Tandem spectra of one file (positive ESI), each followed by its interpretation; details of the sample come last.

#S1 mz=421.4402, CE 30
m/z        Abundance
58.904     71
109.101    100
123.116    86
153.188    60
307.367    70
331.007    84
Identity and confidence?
Best ion formula, uncertain: C29H57O+. Possibly formed in the source. Much of the strong signal is not assigned to this ion. The spectrum may be mixed. Retention 555 s.

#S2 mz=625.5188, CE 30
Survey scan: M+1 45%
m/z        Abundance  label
67.054     27         C5H7+
69.070     19         C5H9+
71.085     39         C5H11+
79.054     23         C6H7+
81.070     45         C6H9+
85.101     20         C6H13+
91.054     34         C7H7+
93.070     28         C7H9+
95.085     49         C7H11+
97.064     14         C6H9O+
97.101     18         C7H13+
105.070    16         C8H9+
109.101    32         C8H13+
111.117    14         C8H15+
119.086    28         C9H11+
131.086    36         C10H11+
133.102    14
137.096    14         C9H13O+
145.102    18         C11H13+
173.133    17
341.305    100        C21H41O3+
625.515    55         precursor
What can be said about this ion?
Best ion formula, uncertain: C41H69O4+. Estimated probability 0.75. Retention 555 s.

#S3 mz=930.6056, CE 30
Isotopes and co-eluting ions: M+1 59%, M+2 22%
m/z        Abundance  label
131.086    11         C10H11+
138.167    9
158.124    9
283.192    11         C19H25NO+•
341.304    55         C21H41O3+
609.497    10         C37H70O4P+
625.519    100        C41H69O4+
626.528    12         C37H73NO4P+
Annotation?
Tentatively the lipid PI 40:5 (C49H85O13P, [M+NH4]+). Estimated probability 0.70. Retention 556 s.

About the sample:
Sample origin: Caenorhabditis elegans
Acquired on: Thermo Orbitrap ID-X Tribrid
Material: whole worms (day 1 adults)
Genotype: wild type
Medium: NGM plates with OP50, 51 mM NaCl
Method: positive mode lipidomics, C18
Time: day 1 adult
Sample metadata: sample source: C.Elegans tissue
Study: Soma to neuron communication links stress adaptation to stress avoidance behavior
